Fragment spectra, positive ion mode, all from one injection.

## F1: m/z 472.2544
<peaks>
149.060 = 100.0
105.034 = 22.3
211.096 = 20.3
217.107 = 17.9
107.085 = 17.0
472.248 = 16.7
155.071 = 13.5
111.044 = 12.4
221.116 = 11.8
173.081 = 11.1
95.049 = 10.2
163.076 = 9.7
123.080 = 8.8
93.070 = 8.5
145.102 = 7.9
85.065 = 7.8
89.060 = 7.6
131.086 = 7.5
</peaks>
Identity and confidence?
Tentative composition C23H38NO9+. Confidence 0.54. tR 488 s.
Peak formulas, by exact mass: 217.107 C10H17O5+; 211.096 C11H15O4+; 173.081 C8H13O4+; 163.076 C10H11O2+; 155.071 C8H11O3+; 149.060 C9H9O2+; 145.102 C11H13+; 131.086 C10H11+; 123.080 C8H11O+; 111.044 C6H7O2+; 107.085 C8H11+; 105.034 C7H5O+; 95.049 C6H7O+; 93.070 C7H9+; 89.060 C4H9O2+; 85.065 C5H9O+

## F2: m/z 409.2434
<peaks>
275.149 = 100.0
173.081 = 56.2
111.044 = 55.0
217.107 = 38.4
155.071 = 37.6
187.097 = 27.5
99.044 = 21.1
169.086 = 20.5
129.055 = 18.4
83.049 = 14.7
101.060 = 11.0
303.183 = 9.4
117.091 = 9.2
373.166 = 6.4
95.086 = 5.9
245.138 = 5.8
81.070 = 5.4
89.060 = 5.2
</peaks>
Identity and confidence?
Tentative composition C19H37O9+. Confidence 0.69. tR 371 s.
Peak formulas, by exact mass: 275.149 C13H23O6+; 245.138 C12H21O5+; 217.107 C10H17O5+; 187.097 C9H15O4+; 173.081 C8H13O4+; 169.086 C9H13O3+; 155.071 C8H11O3+; 129.055 C6H9O3+; 117.091 C6H13O2+; 111.044 C6H7O2+; 101.060 C5H9O2+; 99.044 C5H7O2+; 95.086 C7H11+; 89.060 C4H9O2+; 83.049 C5H7O+; 81.070 C6H9+

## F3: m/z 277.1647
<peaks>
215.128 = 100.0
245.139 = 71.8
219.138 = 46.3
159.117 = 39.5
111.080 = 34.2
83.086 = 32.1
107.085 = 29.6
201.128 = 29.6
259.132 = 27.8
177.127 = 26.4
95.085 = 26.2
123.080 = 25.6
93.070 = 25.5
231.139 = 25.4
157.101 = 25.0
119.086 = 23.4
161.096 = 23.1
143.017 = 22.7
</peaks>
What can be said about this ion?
Tentative composition C13H25O6+. Confidence 0.57. tR 398 s.
Candidates for C13H24O6 [M+H]+, with the chance of each: bis(2-hydroxyethyl) nonanedioate, O=C(CCCCCCCC(=O)OCCO)OCCO: 8%; 9-[2-(2-hydroxyethoxy)ethoxy]-9-oxononanoic acid, O=C(O)CCCCCCCC(=O)OCCOCCO: 4%; none of these: 88%
Peak formulas, by exact mass: 245.139 C12H21O5+ loss of CH4O; 215.128 C11H19O4+ loss of C2H6O2; 177.127 C12H17O+; 161.096 C11H13O+; 159.117 C12H15+; 157.101 C12H13+; 123.080 C8H11O+; 119.086 C9H11+; 111.080 C7H11O+; 107.085 C8H11+; 95.085 C7H11+; 93.070 C7H9+; 83.086 C6H11+

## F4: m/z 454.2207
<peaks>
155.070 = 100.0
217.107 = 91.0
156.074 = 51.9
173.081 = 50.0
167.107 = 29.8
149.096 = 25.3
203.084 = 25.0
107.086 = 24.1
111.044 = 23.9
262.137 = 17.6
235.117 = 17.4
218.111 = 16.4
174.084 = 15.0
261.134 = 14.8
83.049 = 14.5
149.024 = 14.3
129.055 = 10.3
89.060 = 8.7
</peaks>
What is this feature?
Tentative composition C24H33NNaO6+. Confidence 0.52. tR 500 s.
Peak formulas, by exact mass: 261.134 C12H21O6+; 235.117 C10H19O6+; 217.107 C10H17O5+; 173.081 C8H13O4+; 167.107 C10H15O2+; 155.070 C8H11O3+; 149.096 C10H13O+; 149.024 C8H5O3+; 129.055 C6H9O3+; 111.044 C6H7O2+; 107.086 C8H11+; 83.049 C5H7O+

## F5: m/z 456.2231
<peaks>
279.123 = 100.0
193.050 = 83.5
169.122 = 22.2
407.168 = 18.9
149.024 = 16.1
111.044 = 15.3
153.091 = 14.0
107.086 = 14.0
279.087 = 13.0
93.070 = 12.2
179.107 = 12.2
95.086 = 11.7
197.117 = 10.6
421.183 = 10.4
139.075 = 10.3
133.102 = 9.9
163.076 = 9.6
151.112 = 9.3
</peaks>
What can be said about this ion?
Likely formula C22H30O9 ([M+NH4]+, ion C22H34NO9+). Confidence 0.89. tR 576 s.
Peak formulas, by exact mass: 279.123 C15H19O5+; 279.087 C14H15O6+; 197.117 C11H17O3+; 193.050 C10H9O4+; 179.107 C11H15O2+; 169.122 C10H17O2+; 163.076 C10H11O2+; 153.091 C9H13O2+; 151.112 C10H15O+; 149.024 C8H5O3+; 139.075 C8H11O2+; 133.102 C10H13+; 111.044 C6H7O2+; 107.086 C8H11+; 95.086 C7H11+; 93.070 C7H9+

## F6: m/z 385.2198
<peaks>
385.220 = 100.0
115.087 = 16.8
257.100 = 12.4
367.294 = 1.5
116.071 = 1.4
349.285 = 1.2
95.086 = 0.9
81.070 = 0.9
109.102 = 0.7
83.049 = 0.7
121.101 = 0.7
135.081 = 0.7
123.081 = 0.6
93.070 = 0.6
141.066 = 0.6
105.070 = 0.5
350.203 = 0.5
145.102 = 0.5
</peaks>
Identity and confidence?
By mass alone: 116.071 C5H10NO2+, 115.087 C5H11N2O+, 95.086 C7H11+, 81.070 C6H9+. tR 521 s.

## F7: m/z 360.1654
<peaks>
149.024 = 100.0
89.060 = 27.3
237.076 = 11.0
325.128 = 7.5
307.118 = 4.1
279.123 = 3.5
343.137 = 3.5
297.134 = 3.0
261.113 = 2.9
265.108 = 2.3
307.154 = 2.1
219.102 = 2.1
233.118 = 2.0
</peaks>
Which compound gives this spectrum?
[M+NH4]+ of C16H22O8; a weak lead is bis[2-(2-hydroxyethoxy)ethyl] benzene-1,2-dicarboxylate, O=C(OCCOCCO)c1ccccc1C(=O)OCCOCCO or something close to it. Likely class: Benzene and substituted derivatives. Confidence 0.50. tR 299 s.
Candidates for C16H22O8 [M+NH4]+, with the chance of each: bis[2-(2-hydroxyethoxy)ethyl] benzene-1,2-dicarboxylate, O=C(OCCOCCO)c1ccccc1C(=O)OCCOCCO: 16%; none of these: 84%
Peak formulas, by exact mass: 325.128 C16H21O7+ loss of H2O + NH3; 307.118 C16H19O6+ loss of 2 H2O + NH3; 149.024 C8H5O3+; 89.060 C4H9O2+

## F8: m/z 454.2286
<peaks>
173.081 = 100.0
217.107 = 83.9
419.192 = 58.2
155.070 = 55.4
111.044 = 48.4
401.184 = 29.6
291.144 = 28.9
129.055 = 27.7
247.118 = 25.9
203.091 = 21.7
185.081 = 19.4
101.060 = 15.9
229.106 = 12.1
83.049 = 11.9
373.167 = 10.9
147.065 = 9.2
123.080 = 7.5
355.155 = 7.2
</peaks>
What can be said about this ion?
Tentative composition C19H36NO11+. Confidence 0.59. tR 325 s.
Peak formulas, by exact mass: 419.192 C19H31O10+ loss of H2O + NH3; 291.144 C13H23O7+; 247.118 C11H19O6+; 217.107 C10H17O5+; 203.091 C9H15O5+; 185.081 C9H13O4+; 173.081 C8H13O4+; 155.070 C8H11O3+; 147.065 C6H11O4+; 129.055 C6H9O3+; 123.080 C8H11O+; 111.044 C6H7O2+; 101.060 C5H9O2+; 83.049 C5H7O+

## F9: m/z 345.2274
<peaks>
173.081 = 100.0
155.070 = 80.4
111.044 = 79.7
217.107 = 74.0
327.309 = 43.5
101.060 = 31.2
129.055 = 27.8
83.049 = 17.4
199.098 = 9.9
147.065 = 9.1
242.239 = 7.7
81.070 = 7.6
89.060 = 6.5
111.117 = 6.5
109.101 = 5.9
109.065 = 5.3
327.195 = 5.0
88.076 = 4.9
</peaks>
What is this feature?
Likely formula C18H32O6 ([M+H]+, ion C18H33O6+). Confidence 0.81. tR 521 s.
Peak formulas, by exact mass: 217.107 C10H17O5+; 173.081 C8H13O4+; 155.070 C8H11O3+; 147.065 C6H11O4+; 129.055 C6H9O3+; 111.117 C8H15+; 111.044 C6H7O2+; 109.101 C8H13+; 109.065 C7H9O+; 101.060 C5H9O2+; 89.060 C4H9O2+; 83.049 C5H7O+; 81.070 C6H9+

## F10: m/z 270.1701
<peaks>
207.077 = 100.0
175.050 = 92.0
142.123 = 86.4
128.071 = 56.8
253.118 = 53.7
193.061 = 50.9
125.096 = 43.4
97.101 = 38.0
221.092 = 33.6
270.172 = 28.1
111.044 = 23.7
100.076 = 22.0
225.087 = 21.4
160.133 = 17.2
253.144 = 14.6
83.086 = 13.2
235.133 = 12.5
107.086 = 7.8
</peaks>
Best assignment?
Tentative composition C14H24NO4+. tR 365 s.

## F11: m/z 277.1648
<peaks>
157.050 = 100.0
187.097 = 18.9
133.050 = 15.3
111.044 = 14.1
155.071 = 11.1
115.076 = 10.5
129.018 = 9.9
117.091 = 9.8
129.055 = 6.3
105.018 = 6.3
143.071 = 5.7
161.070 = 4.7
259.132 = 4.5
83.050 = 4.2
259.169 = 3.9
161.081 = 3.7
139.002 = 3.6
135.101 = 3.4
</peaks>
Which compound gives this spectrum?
Tentative composition C13H25O6+. Some main peaks are unassigned, so the spectrum may be mixed. tR 433 s.

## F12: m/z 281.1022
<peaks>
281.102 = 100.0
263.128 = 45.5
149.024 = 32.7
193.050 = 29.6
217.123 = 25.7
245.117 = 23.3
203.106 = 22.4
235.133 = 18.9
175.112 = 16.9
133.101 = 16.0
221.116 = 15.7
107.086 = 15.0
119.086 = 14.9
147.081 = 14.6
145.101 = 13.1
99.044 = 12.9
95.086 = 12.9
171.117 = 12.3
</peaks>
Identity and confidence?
Likely formula C14H16O6 ([M+H]+, ion C14H17O6+). Confidence 0.84. tR 318 s.
Peak formulas, by exact mass: 281.102 C14H17O6+ precursor; 203.106 C13H15O2+ loss of CH2O4; 193.050 C10H9O4+ loss of C4H8O2; 175.112 C12H15O+; 149.024 C8H5O3+; 147.081 C10H11O+; 145.101 C11H13+; 133.101 C10H13+; 119.086 C9H11+; 107.086 C8H11+; 99.044 C5H7O2+; 95.086 C7H11+

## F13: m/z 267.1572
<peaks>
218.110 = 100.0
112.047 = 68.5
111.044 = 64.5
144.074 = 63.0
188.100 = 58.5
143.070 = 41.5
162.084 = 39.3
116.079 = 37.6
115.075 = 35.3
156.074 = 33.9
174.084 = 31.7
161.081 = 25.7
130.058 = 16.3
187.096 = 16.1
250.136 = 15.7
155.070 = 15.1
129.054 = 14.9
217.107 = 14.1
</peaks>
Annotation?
Tentative composition C13H24NaO4+. This ion alone may not settle the call. Some main peaks are unassigned, so the spectrum may be mixed. tR 293 s.

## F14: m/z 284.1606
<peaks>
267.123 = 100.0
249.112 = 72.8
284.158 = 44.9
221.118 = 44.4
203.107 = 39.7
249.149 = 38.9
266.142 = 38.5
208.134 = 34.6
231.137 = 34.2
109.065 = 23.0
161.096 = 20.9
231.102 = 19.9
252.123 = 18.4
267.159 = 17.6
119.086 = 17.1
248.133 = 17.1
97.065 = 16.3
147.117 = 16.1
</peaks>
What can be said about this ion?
By mass alone: 147.117 C11H15+, 119.086 C9H11+, 109.065 C7H9O+, 97.065 C6H9O+. tR 304 s.

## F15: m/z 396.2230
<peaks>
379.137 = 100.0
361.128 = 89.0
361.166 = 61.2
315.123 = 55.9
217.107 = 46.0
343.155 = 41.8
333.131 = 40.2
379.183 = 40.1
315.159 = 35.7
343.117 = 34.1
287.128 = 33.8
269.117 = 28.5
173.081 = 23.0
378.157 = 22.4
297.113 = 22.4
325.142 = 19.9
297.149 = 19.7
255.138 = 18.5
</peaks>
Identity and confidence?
The ion is C17H34NO9+. This scan alone may not settle the call. Some main peaks are unassigned, so the spectrum may be mixed. tR 285 s.

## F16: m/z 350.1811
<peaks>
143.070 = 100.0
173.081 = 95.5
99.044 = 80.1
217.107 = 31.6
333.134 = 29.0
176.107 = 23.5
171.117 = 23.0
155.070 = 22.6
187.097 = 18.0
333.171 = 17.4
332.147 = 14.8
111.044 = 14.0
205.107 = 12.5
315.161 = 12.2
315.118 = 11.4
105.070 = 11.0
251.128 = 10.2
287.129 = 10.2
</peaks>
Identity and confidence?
Tentative composition C15H28NO8+. Confidence 0.81. tR 329 s.
Peak formulas, by exact mass: 332.147 C15H24O8+•; 251.128 C14H19O4+ loss of CH9NO4; 217.107 C10H17O5+; 205.107 C9H17O5+; 187.097 C9H15O4+; 176.107 C11H14NO+; 173.081 C8H13O4+; 171.117 C13H15+; 155.070 C8H11O3+; 143.070 C7H11O3+; 111.044 C6H7O2+; 105.070 C8H9+; 99.044 C5H7O2+

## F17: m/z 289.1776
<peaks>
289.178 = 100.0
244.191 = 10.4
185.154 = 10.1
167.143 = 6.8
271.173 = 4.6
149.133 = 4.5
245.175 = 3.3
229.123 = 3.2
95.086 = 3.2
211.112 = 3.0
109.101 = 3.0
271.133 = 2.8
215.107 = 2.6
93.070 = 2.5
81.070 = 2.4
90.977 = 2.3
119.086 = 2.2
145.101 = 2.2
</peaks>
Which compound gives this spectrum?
Likely formula C16H26O3 ([M+Na]+, ion C16H26NaO3+). This ion alone may not settle the call. Confidence 0.88. tR 498 s.
Peak formulas, by exact mass: 289.178 C16H26NaO3+ precursor; 185.154 C11H21O2+; 167.143 C11H19O+; 149.133 C11H17+; 145.101 C11H13+; 119.086 C9H11+; 109.101 C8H13+; 95.086 C7H11+; 93.070 C7H9+; 81.070 C6H9+

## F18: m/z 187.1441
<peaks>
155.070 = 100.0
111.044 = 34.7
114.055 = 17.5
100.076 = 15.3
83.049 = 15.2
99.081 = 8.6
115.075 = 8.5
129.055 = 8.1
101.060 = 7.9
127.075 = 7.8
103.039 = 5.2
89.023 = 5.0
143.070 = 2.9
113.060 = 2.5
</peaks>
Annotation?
Tentative composition C9H19N2O2+. This ion alone may not settle the call. Some main peaks are unassigned, so the spectrum may be mixed. tR 295 s.

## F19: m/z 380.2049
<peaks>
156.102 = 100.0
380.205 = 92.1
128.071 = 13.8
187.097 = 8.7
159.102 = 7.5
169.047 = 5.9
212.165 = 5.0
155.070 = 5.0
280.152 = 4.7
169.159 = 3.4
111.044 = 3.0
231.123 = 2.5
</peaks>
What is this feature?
Likely formula C18H31NO6 ([M+Na]+, ion C18H31NNaO6+). Confidence 0.82. tR 565 s.
Peak formulas, by exact mass: 380.205 C18H31NNaO6+ precursor; 280.152 C13H23NNaO4+; 212.165 C12H22NO2+; 187.097 C9H15O4+; 169.047 C6H10NaO4+; 159.102 C8H15O3+; 156.102 C8H14NO2+; 155.070 C8H11O3+; 128.071 C6H10NO2+

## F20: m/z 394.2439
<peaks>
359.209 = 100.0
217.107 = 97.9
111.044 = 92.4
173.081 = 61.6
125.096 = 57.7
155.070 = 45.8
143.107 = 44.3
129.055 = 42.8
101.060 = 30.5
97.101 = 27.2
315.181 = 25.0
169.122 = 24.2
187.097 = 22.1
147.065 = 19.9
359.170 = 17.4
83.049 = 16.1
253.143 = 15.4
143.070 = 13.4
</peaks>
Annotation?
Likely formula C18H32O8 ([M+NH4]+, ion C18H36NO8+). Confidence 0.99. tR 445 s.
Peak formulas, by exact mass: 315.181 C16H27O6+ loss of C2H9NO2; 217.107 C10H17O5+; 187.097 C9H15O4+; 173.081 C8H13O4+; 169.122 C10H17O2+; 155.070 C8H11O3+; 147.065 C6H11O4+; 143.107 C8H15O2+; 143.070 C7H11O3+; 129.055 C6H9O3+; 125.096 C8H13O+; 111.044 C6H7O2+; 101.060 C5H9O2+; 97.101 C7H13+; 83.049 C5H7O+

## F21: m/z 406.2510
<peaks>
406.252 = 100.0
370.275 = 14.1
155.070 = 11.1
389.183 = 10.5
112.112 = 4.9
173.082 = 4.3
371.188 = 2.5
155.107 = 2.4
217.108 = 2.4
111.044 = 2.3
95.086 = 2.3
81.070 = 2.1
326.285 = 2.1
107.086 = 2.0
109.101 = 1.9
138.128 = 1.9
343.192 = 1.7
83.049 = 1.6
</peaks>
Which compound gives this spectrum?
Mass differences fit HCl to 370.275, HPO3 to 326.285. By mass alone: 155.107 C9H15O2+, 155.070 C8H11O3+, 138.128 C9H16N+, 112.112 C7H14N+, 111.044 C6H7O2+, 109.101 C8H13+, 107.086 C8H11+, 95.086 C7H11+, 83.049 C5H7O+, 81.070 C6H9+. tR 501 s.

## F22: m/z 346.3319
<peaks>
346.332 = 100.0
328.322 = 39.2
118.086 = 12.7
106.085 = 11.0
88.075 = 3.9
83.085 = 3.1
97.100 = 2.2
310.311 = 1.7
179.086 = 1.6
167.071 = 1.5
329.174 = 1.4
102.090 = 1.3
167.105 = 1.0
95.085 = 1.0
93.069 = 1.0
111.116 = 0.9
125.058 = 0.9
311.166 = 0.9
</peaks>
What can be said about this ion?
Tentative formulas, best first: C20H44NO3+ (score 0.88, explains 38%). Top candidate: [M+H]+ of C20H43NO3. Under C20H44NO3+: fragment formulas: 328.322 C20H42NO2+, 310.311 C20H40NO+, 118.086 C5H12NO2+. Mass differences fit H2O to 328.322. tR 539 s.

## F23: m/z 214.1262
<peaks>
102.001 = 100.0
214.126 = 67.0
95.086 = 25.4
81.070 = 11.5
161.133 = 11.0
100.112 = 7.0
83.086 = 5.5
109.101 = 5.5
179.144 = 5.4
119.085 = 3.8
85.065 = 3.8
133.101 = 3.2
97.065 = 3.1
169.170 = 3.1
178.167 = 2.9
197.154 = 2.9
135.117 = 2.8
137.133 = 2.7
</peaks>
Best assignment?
Likely Octhilinone, CCCCCCCCn1sccc1=O (C11H19NOS, [M+H]+). Confidence 0.87. tR 571 s.
Candidates for C11H19NOS [M+H]+, with the chance of each: Octhilinone, CCCCCCCCn1sccc1=O: 87%; none of these: 13%
Peak formulas, by exact mass: 214.126 C11H20NOS+ precursor; 109.101 C8H13+; 102.001 C3H4NOS+; 100.112 C6H14N+; 95.086 C7H11+; 83.086 C6H11+; 81.070 C6H9+

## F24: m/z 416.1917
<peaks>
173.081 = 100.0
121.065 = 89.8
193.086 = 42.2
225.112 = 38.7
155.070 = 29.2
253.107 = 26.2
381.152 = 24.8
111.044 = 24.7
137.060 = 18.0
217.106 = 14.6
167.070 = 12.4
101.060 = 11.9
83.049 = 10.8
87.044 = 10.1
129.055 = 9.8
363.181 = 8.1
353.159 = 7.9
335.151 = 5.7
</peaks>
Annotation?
Tentative composition C19H30NO9+. Confidence 0.59. tR 389 s.
Peak formulas, by exact mass: 353.159 C18H25O7+ loss of CH5NO2; 253.107 C13H17O5+; 225.112 C12H17O4+; 193.086 C11H13O3+; 173.081 C8H13O4+; 167.070 C9H11O3+; 155.070 C8H11O3+; 137.060 C8H9O2+; 129.055 C6H9O3+; 121.065 C8H9O+; 111.044 C6H7O2+; 101.060 C5H9O2+; 87.044 C4H7O2+; 83.049 C5H7O+

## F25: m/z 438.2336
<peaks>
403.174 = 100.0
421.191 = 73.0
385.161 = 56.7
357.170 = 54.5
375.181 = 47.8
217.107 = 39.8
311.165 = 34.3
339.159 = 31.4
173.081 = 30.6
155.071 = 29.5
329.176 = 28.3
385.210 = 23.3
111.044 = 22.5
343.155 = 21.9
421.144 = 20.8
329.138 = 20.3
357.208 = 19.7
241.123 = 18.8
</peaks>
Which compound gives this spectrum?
Tentative composition C19H36NO10+. This ion alone may not settle the call. Some main peaks are unassigned, so the spectrum may be mixed. tR 378 s.

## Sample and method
Source given for the study: environmental samples
MS platform: Q Exactive
Run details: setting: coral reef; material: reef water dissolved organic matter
Project: Moorea2021 Diel PearlJam Recharge
